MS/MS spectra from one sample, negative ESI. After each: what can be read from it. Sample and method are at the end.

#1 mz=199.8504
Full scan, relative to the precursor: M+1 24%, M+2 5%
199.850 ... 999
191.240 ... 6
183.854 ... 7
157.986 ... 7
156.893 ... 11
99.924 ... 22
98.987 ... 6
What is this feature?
Reads as inorganic or metal-containing ion. (p = 0.65). RT 217 s. Collision energy 21.5.

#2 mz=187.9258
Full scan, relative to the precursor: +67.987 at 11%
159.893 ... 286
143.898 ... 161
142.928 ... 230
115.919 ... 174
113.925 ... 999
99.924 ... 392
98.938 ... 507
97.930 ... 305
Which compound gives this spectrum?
Reads as inorganic or metal-containing ion. (p = 0.80). RT 211 s. Collision energy 21.5.

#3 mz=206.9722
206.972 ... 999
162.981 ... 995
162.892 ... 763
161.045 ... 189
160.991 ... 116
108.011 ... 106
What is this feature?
Reads as inorganic or metal-containing ion. A better scan would help confirm this. (p = 0.78). RT 211 s. Collision energy 21.5.

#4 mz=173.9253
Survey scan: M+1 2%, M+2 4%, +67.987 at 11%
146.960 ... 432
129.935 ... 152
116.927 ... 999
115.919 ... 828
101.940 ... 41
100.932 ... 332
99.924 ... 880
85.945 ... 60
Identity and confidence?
Reads as inorganic or metal-containing ion. (p = 0.80). RT 216 s. Collision energy 21.5.

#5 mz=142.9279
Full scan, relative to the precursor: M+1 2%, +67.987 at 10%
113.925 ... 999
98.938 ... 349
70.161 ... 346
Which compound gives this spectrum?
Reads as inorganic or metal-containing ion. A better scan would help confirm this. (p = 0.78). RT 218 s. Collision energy 21.5.

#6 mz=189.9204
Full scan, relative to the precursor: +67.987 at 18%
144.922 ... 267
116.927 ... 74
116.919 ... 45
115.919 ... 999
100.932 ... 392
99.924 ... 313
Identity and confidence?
Reads as inorganic or metal-containing ion. (p = 0.80). RT 212 s. Collision energy 21.5.

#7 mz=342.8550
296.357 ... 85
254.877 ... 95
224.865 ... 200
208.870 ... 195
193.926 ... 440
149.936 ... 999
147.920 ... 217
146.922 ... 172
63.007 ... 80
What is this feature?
Reads as inorganic or metal-containing ion. (p = 0.80). RT 212 s. Collision energy 21.5.

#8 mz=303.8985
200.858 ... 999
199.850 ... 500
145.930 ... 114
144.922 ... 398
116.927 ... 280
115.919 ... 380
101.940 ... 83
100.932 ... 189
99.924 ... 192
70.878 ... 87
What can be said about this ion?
Reads as inorganic or metal-containing ion. (p = 0.80). RT 216 s. Collision energy 21.5.

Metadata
Organism or sample type: Solanum lycopersicum
MS platform: Thermo Q Exactive Plus Orbitrap
Study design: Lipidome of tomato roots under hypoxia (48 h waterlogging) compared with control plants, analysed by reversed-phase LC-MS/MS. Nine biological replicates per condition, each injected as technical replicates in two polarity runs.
Sample metadata: treatment: hypoxia (48 h waterlogging); method: C30 reversed phase, negative mode; extract: isopropanol/chloroform/methanol lipid extraction; material: roots; strain: Moneymaker
Title: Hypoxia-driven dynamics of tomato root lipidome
